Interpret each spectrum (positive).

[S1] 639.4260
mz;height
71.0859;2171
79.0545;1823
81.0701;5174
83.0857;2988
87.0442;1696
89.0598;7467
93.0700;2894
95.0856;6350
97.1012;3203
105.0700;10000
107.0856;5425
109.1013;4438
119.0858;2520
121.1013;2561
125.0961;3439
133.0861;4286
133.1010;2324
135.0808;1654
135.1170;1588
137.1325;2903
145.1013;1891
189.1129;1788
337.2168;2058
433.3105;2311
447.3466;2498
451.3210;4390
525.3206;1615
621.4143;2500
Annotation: Ion formula probably C39H59O7+. Observed at 12.9 min.
Annotated peaks: m/z 71.0859 C5H11+; m/z 79.0545 C6H7+; m/z 81.0701 C6H9+; m/z 83.0857 C6H11+; m/z 87.0442 C4H7O2+; m/z 93.0700 C7H9+; m/z 95.0856 C7H11+; m/z 97.1012 C7H13+; m/z 105.0700 C8H9+; m/z 107.0856 C8H11+; m/z 109.1013 C8H13+; m/z 119.0858 C9H11+; m/z 121.1013 C9H13+; m/z 125.0961 C8H13O+; m/z 133.1010 C10H13+; m/z 135.0808 C9H11O+; m/z 135.1170 C10H15+; m/z 137.1325 C10H17+; m/z 145.1013 C11H13+; m/z 189.1129 C9H17O4+; m/z 337.2168 C23H29O2+; m/z 433.3105 C30H41O2+; m/z 447.3466 C28H47O4+ (C11H12O3 lost); m/z 451.3210 C30H43O3+ (C9H16O4 lost); m/z 525.3206 C32H45O6+ (C7H14O lost); m/z 621.4143 C39H57O6+ (H2O lost)

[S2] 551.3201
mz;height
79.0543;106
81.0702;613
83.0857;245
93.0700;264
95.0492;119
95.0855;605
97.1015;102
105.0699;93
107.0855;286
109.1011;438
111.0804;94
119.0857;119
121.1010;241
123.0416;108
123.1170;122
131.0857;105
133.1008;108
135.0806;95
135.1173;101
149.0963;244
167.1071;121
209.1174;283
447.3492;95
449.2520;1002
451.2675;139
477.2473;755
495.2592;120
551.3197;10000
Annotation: Neutral losses: C4H8 to 495.2592. Small ions: 149.0963 C10H13O+, 135.1173 C10H15+, 135.0806 C9H11O+, 133.1008 C10H13+, 131.0857 C10H11+, 123.1170 C9H15+, 121.1010 C9H13+, 119.0857 C9H11+, 109.1011 C8H13+, 107.0855 C8H11+, 105.0699 C8H9+, 97.1015 C7H13+, 95.0855 C7H11+, 95.0492 C6H7O+, 93.0700 C7H9+, 83.0857 C6H11+, 81.0702 C6H9+, 79.0543 C6H7+. Tentative formulas, best first: C30H47O9+ 0.24. Observed at 13.8 min.

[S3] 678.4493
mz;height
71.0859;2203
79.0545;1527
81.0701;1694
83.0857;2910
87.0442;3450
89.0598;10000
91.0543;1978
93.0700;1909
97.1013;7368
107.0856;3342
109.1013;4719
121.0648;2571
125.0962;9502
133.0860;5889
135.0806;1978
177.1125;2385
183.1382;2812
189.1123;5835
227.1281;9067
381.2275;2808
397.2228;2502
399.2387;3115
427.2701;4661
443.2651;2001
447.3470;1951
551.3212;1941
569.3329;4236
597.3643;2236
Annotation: Small ions: 135.0806 C9H11O+, 133.0860 C6H13O3+, 125.0962 C8H13O+, 121.0648 C8H9O+, 109.1013 C8H13+, 107.0856 C8H11+, 97.1013 C7H13+, 93.0700 C7H9+, 91.0543 C7H7+, 89.0598 C4H9O2+, 87.0442 C4H7O2+, 83.0857 C6H11+, 81.0701 C6H9+, 79.0545 C6H7+, 71.0859 C5H11+. Commonly read as 133.0860 (polyethylene glycol unit), 91.0543 (benzyl or tropylium), 89.0598 (polyethylene glycol unit), though other structures fit. Observed at 12.6 min.

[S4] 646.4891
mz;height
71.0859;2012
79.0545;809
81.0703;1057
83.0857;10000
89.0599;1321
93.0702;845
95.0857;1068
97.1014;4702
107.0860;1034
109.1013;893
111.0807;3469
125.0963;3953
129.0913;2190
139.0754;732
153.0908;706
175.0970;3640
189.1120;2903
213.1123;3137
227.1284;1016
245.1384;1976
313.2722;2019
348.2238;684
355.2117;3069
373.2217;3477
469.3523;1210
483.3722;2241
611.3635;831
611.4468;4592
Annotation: Ion formula probably C35H68NO9+. Observed at 15.1 min.
Annotated peaks: m/z 71.0859 C5H11+; m/z 79.0545 C6H7+; m/z 81.0703 C6H9+; m/z 83.0857 C6H11+; m/z 93.0702 C7H9+; m/z 95.0857 C7H11+; m/z 97.1014 C7H13+; m/z 107.0860 C8H11+; m/z 109.1013 C8H13+; m/z 111.0807 C7H11O+; m/z 125.0963 C8H13O+; m/z 129.0913 C7H13O2+; m/z 139.0754 C8H11O2+; m/z 153.0908 C9H13O2+; m/z 175.0970 C8H15O4+; m/z 189.1120 C9H17O4+; m/z 213.1123 C11H17O4+; m/z 227.1284 C12H19O4+; m/z 245.1384 C12H21O5+; m/z 355.2117 C19H31O6+; m/z 373.2217 C19H33O7+; m/z 469.3523 C27H49O6+ (C8H19NO3 lost)

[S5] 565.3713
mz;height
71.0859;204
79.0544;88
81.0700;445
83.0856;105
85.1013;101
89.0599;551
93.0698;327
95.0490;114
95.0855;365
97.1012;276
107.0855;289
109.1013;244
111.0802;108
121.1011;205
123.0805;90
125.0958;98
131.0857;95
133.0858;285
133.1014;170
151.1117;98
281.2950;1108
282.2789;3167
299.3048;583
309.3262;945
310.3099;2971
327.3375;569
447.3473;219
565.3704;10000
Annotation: Small ions: 133.1014 C10H13+, 121.1011 C9H13+, 109.1013 C8H13+, 107.0855 C8H11+, 97.1012 C7H13+, 95.0855 C7H11+, 93.0698 C7H9+, 89.0599 C4H9O2+, 81.0700 C6H9+, 71.0859 C5H11+. Commonly read as 89.0599 (polyethylene glycol unit), though other structures fit. Tentative formulas, best first: C27H53N2O10+ 0.10. Observed at 13.6 min.

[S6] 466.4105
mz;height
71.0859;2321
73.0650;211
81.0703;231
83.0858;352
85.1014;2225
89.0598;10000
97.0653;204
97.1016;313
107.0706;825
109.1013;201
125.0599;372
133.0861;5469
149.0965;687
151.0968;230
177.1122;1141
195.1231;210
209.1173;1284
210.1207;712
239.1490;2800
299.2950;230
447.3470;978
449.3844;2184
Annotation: Tentatively CCCCCCCCCCCCCCCOCCOCCOCCOCCOCCO or a related isomer (C25H52O6, [M+NH4]+). Class: Organooxygen compounds. Observed at 14.7 min.
Annotated peaks: m/z 71.0859 C5H11+; m/z 85.1014 C6H13+; m/z 107.0706 C4H11O3+; m/z 149.0965 C10H13O+; m/z 239.1490 C10H23O6+; m/z 449.3844 C25H53O6+ (NH3 lost)
Candidates for C25H52O6 [M+NH4]+, with the chance of each: 0.51 CCCCCCCCCCCCCCCOCCOCCOCCOCCOCCO; 0.49 something else

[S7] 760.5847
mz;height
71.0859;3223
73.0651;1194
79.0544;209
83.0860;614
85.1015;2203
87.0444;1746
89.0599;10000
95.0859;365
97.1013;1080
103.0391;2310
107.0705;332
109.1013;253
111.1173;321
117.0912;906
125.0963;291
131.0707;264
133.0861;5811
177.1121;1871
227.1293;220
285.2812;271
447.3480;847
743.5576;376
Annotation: Small ions: 133.0861 C6H13O3+, 117.0912 C6H13O2+, 103.0391 C4H7O3+, 97.1013 C7H13+, 89.0599 C4H9O2+, 87.0444 C4H7O2+, 85.1015 C6H13+, 83.0860 C6H11+, 73.0651 C4H9O+, 71.0859 C5H11+. Commonly read as 133.0861 (polyethylene glycol unit), 89.0599 (polyethylene glycol unit), though other structures fit. Observed at 14.2 min.

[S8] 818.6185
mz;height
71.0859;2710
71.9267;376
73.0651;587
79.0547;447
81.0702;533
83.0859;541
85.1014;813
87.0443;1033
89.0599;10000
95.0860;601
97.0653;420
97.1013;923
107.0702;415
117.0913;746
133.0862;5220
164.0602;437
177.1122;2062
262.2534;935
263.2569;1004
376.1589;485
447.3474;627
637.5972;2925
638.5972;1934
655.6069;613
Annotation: C41H88NO14+; most likely C41H84O14 as [M+NH4]+. No structure assigned. Class: Organooxygen compounds. Observed at 14.6 min.
Annotated peaks: m/z 71.0859 C5H11+; m/z 73.0651 C4H9O+; m/z 79.0547 C6H7+; m/z 81.0702 C6H9+; m/z 83.0859 C6H11+; m/z 85.1014 C6H13+; m/z 87.0443 C4H7O2+; m/z 89.0599 C4H9O2+; m/z 95.0860 C7H11+; m/z 97.0653 C6H9O+; m/z 97.1013 C7H13+; m/z 107.0702 C4H11O3+; m/z 117.0913 C6H13O2+; m/z 133.0862 C6H13O3+; m/z 177.1122 C8H17O4+; m/z 262.2534 C18H32N+; m/z 376.1589 C16H26NO9+; m/z 447.3474 C28H47O4+
Candidates for C41H84O14 [M+NH4]+, with the chance of each: 0.51 CCCCCCCCCCCCCCCOCCOCCOCCOCCOCCOCCOCCOCCOCCOCCOCCOCCOCCO; 0.49 something else

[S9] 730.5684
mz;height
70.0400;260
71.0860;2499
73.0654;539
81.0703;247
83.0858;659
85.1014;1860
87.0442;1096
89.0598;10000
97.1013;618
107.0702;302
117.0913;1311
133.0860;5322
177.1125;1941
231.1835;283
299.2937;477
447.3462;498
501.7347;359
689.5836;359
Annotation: Tentatively CCCCCCCCCCCCCCCOCCOCCOCCOCCOCCOCCOCCOCCOCCOCCOCCO or a related isomer (C37H76O12, [M+NH4]+). Class: Organooxygen compounds. Observed at 14.6 min.
Annotated peaks: m/z 71.0860 C5H11+; m/z 73.0654 C4H9O+; m/z 83.0858 C6H11+; m/z 85.1014 C6H13+; m/z 87.0442 C4H7O2+; m/z 89.0598 C4H9O2+; m/z 97.1013 C7H13+; m/z 117.0913 C6H13O2+; m/z 133.0860 C6H13O3+; m/z 177.1125 C8H17O4+; m/z 299.2937 C19H39O2+
Candidates for C37H76O12 [M+NH4]+, with the chance of each: 0.41 CCCCCCCCCCCCCCCOCCOCCOCCOCCOCCOCCOCCOCCOCCOCCOCCO; 0.59 something else

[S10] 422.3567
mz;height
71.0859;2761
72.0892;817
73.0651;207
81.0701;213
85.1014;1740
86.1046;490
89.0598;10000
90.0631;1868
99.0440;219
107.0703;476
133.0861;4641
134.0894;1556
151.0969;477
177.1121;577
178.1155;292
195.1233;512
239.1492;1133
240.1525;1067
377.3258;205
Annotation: Small ions: 133.0861 C6H13O3+, 89.0598 C4H9O2+, 85.1014 C6H13+, 71.0859 C5H11+. Commonly read as 133.0861 (polyethylene glycol unit), 89.0598 (polyethylene glycol unit), though other structures fit. Observed at 13.6 min.

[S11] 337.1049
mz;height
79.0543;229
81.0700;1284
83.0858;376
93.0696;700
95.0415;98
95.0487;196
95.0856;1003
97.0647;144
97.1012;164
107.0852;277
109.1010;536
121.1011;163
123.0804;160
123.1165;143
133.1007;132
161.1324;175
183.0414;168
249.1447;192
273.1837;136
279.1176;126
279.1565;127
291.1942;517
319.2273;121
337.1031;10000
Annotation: Ion formula probably C18H18NaO5+. Observed at 15.6 min.
Annotated peaks: m/z 79.0543 C6H7+; m/z 81.0700 C6H9+; m/z 83.0858 C6H11+; m/z 93.0696 C7H9+; m/z 95.0487 C6H7O+; m/z 95.0856 C7H11+; m/z 97.0647 C6H9O+; m/z 97.1012 C7H13+; m/z 107.0852 C8H11+; m/z 109.1010 C8H13+; m/z 121.1011 C9H13+; m/z 123.0804 C8H11O+; m/z 133.1007 C10H13+; m/z 183.0414 C10H8NaO2+ (C8H10O3 lost); m/z 337.1031 precursor

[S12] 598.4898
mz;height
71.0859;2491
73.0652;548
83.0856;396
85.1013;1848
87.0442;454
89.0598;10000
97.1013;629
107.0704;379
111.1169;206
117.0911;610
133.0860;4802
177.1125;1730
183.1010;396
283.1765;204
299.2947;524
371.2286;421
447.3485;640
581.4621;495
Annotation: Tentatively CCCCCCCCCCCCCCCOCCOCCOCCOCCOCCOCCOCCOCCO or a related isomer (C31H64O9, [M+NH4]+). Class: Organooxygen compounds. Observed at 14.6 min.
Annotated peaks: m/z 71.0859 C5H11+; m/z 73.0652 C4H9O+; m/z 85.1013 C6H13+; m/z 87.0442 C4H7O2+; m/z 97.1013 C7H13+; m/z 117.0911 C6H13O2+; m/z 299.2947 C19H39O2+; m/z 371.2286 C16H35O9+; m/z 581.4621 C31H65O9+ (NH3 lost)
Candidates for C31H64O9 [M+NH4]+, with the chance of each: 0.67 CCCCCCCCCCCCCCCOCCOCCOCCOCCOCCOCCOCCOCCO; 0.33 something else

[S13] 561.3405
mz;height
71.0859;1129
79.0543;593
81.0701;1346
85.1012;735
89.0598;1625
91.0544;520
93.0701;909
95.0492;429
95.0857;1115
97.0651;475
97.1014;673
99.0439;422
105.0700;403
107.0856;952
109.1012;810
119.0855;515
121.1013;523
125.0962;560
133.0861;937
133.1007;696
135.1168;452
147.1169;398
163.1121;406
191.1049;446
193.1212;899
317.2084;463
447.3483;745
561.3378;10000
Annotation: Ion formula probably C30H50NaO8+. The call may need more than this one scan. Observed at 12.8 min.
Annotated peaks: m/z 71.0859 C5H11+; m/z 79.0543 C6H7+; m/z 81.0701 C6H9+; m/z 85.1012 C6H13+; m/z 91.0544 C7H7+; m/z 93.0701 C7H9+; m/z 95.0492 C6H7O+; m/z 95.0857 C7H11+; m/z 97.0651 C6H9O+; m/z 97.1014 C7H13+; m/z 99.0439 C5H7O2+; m/z 105.0700 C8H9+; m/z 107.0856 C8H11+; m/z 109.1012 C8H13+; m/z 119.0855 C9H11+; m/z 121.1013 C9H13+; m/z 125.0962 C8H13O+; m/z 133.1007 C10H13+; m/z 135.1168 C10H15+; m/z 147.1169 C11H15+; m/z 163.1121 C11H15O+; m/z 191.1049 C10H16NaO2+; m/z 317.2084 C18H30NaO3+; m/z 447.3483 C28H47O4+ (C2H3NaO4 lost); m/z 561.3378 precursor

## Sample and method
Sample origin: Solanum lycopersicum
Mass spectrometer: Q Exactive
Preparation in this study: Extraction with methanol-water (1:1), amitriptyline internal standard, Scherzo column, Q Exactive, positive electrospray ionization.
Extract: methanol-water (1:1)
Material: Endocarp
Method: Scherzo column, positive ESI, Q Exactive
Study: Tomato Endophyte Positive Mode
